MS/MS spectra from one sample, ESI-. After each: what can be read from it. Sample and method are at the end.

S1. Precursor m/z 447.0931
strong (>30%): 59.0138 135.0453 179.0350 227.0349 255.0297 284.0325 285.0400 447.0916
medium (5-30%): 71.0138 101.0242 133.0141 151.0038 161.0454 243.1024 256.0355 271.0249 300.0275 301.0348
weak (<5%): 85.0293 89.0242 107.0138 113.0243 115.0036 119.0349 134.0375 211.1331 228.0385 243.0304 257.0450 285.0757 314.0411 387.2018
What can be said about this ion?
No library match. No formula scored well. Precursor loses C6H10O5 to 285.0400. By mass alone: 113.0243 C5H5O3-, 101.0242 C4H5O3-, 89.0242 C3H5O3-, 71.0138 C3H3O2-, 59.0138 C2H3O2-. CE 27.5.

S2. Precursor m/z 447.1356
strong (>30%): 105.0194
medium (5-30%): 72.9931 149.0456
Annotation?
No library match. Tentative formulas, best first: C25H20FN2O5-, score 0.10. By mass alone: 105.0194 C3H5O4-, 72.9931 C2HO3-. CE 27.5.

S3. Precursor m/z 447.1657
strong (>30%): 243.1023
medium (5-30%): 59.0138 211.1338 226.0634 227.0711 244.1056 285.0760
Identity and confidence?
Tentative composition C23H27O9-. CE 27.5.

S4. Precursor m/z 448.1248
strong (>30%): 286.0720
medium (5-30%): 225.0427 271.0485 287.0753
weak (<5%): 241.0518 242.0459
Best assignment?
Likely formula C21H23NO10 ([M-H]-, ion C21H22NO10-). CE 27.5.

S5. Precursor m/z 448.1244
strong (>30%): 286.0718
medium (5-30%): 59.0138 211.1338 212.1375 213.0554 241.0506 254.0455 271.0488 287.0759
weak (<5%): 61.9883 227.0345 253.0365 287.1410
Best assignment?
Likely formula C21H23NO10 ([M-H]-, ion C21H22NO10-). CE 27.5.

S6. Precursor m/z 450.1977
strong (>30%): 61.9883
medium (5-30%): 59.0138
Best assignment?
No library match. Tentative formulas, best first: C19H32NO11-, score 0.82. By mass alone: 59.0138 C2H3O2-. CE 27.5.

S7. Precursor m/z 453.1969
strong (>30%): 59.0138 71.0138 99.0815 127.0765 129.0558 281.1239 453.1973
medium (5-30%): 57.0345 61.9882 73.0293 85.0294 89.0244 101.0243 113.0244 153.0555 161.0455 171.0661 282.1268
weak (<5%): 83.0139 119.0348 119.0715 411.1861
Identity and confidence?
Likely formula C19H34O12 ([M-H]-, ion C19H33O12-). CE 27.5.
Peak formulas, by exact mass: 57.0345: C3H5O- | 59.0138: C2H3O2- | 71.0138: C3H3O2- | 73.0293: C3H5O2- | 83.0139: C4H3O2- | 85.0294: C4H5O2- | 89.0244: C3H5O3- | 99.0815: C6H11O- | 101.0243: C4H5O3- | 113.0244: C5H5O3- | 119.0348: C4H7O4- | 119.0715: C5H11O3- | 127.0765: C7H11O2- | 129.0558: C6H9O3- | 153.0555: C8H9O3- | 161.0455: C6H9O5- | 171.0661: C8H11O4- | 453.1973: C19H33O12- (precursor)

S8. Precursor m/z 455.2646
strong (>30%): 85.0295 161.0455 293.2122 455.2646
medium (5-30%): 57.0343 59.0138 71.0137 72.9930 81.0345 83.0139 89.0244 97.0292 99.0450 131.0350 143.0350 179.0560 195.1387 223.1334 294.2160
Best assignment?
Tentative composition C24H39O8-. CE 27.5.
Peak formulas, by exact mass: 57.0343: C3H5O- | 59.0138: C2H3O2- | 71.0137: C3H3O2- | 72.9930: C2HO3- | 81.0345: C5H5O- | 83.0139: C4H3O2- | 85.0295: C4H5O2- | 89.0244: C3H5O3- | 97.0292: C5H5O2- | 99.0450: C5H7O2- | 131.0350: C5H7O4- | 143.0350: C6H7O4- | 161.0455: C6H9O5- | 179.0560: C6H11O6- | 195.1387: C12H19O2- | 293.2122: C18H29O3- (C6H10O5 lost) | 455.2646: C24H39O8- (precursor)

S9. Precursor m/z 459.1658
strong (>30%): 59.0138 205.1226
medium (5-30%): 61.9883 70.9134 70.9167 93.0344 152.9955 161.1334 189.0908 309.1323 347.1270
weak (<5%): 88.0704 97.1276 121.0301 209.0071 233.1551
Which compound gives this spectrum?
Tentative composition C24H27O9-. CE 27.5.
Peak formulas, by exact mass: 59.0138: C2H3O2- | 93.0344: C6H5O- | 121.0301: C7H5O2- | 161.1334: C12H17- | 233.1551: C15H21O2-

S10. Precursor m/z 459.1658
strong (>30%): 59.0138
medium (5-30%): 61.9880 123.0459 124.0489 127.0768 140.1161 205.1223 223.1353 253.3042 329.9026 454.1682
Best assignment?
Tentative composition C24H27O9-. CE 27.5.
Peak formulas, by exact mass: 59.0138: C2H3O2- | 123.0459: C7H7O2- | 127.0768: C7H11O2- | 223.1353: C13H19O3-

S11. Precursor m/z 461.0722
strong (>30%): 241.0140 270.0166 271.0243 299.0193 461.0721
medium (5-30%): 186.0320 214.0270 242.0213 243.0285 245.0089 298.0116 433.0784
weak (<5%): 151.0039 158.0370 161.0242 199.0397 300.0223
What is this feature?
Likely formula C21H18O12 ([M-H]-, ion C21H17O12-). CE 27.5.

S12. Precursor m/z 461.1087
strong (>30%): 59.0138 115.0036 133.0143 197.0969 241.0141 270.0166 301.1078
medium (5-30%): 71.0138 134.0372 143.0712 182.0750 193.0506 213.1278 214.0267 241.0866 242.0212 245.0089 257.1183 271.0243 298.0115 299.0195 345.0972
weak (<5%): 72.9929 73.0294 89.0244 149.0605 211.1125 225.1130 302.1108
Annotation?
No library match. No formula scored well. By mass alone: 115.0036 C4H3O4-, 71.0138 C3H3O2-, 59.0138 C2H3O2-. CE 27.5.

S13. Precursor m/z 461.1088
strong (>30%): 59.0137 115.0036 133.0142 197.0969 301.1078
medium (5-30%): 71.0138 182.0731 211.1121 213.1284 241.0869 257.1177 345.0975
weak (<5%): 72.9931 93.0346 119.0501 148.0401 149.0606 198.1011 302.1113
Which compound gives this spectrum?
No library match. No formula scored well. By mass alone: 115.0036 C4H3O4-, 71.0138 C3H3O2-, 59.0137 C2H3O2-. CE 27.5.

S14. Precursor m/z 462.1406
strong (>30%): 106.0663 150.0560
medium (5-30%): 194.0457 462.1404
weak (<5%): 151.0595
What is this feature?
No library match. No formula scored well. By mass alone: 150.0560 C8H8NO2-, 106.0663 C7H8N-. CE 27.5.

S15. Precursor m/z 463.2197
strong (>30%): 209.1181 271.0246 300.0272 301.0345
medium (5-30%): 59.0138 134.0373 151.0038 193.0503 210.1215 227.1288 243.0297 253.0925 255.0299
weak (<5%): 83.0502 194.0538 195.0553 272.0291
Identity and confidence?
Likely formula C21H36O11 ([M-H]-, ion C21H35O11-). CE 27.5.

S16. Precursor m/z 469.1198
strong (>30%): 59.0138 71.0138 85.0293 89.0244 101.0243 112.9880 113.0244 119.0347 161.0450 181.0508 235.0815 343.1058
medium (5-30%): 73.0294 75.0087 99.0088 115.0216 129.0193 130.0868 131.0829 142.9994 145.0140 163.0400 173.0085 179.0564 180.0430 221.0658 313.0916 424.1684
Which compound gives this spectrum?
Tentative composition C17H25O15-. CE 27.5.
Peak formulas, by exact mass: 59.0138: C2H3O2- | 71.0138: C3H3O2- | 73.0294: C3H5O2- | 75.0087: C2H3O3- | 85.0293: C4H5O2- | 89.0244: C3H5O3- | 99.0088: C4H3O3- | 101.0243: C4H5O3- | 112.9880: C4HO4- | 113.0244: C5H5O3- | 119.0347: C4H7O4- | 129.0193: C5H5O4- | 142.9994: C5H3O5- | 145.0140: C5H5O5- | 163.0400: C9H7O3- | 179.0564: C6H11O6- | 180.0430: C9H8O4-• | 181.0508: C9H9O4-

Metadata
Source given for the study: Bletilla striata
Acquired on: Q Exactive
Title: Reference metabolome of Bletilla striata, several tissues, redundant spectra removed
